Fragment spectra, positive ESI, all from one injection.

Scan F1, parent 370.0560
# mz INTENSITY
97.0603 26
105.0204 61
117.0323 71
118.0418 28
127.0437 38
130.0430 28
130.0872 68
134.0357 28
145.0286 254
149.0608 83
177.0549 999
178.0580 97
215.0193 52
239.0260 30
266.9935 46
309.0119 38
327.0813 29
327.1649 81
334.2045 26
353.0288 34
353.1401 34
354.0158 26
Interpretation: By mass alone: 130.0872 C6H12NO2+. Candidate ion formulas, none certain: C10H16N3O10S+ (85% of fragment height). Eluted at 92 s.

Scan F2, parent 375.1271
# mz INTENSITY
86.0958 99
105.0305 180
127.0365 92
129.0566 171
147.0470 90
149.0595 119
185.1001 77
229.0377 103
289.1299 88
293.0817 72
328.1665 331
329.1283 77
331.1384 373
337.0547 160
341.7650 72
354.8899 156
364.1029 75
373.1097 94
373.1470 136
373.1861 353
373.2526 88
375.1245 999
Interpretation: Mass differences fit CO2 to 331.1384. By mass alone: 86.0958 C5H12N+. Possible markers: 86.0958 (leucine or isoleucine immonium). Eluted at 98 s.

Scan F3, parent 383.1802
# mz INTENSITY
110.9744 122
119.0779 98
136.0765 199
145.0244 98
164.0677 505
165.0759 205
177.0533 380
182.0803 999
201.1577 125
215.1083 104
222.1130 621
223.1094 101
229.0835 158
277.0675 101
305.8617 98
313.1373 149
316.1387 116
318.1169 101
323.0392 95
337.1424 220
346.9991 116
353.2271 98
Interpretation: By mass alone: 136.0765 C8H10NO+. Possible markers: 136.0765 (tyrosine immonium). Candidate ion formulas, none certain: C18H27N2O7+ (69% of fragment height). Eluted at 107 s.

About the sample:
Organism: Citrus sinensis
Acquired on: maXis 4G
Preparation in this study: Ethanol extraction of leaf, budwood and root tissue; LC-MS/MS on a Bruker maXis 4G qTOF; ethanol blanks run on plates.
Sample metadata: genotype: rootstock Swingle; health: Sick; material: Leaf; disease rating: 5; strain: Valencia scion; extract: ethanol; setting: orchard grove
Project: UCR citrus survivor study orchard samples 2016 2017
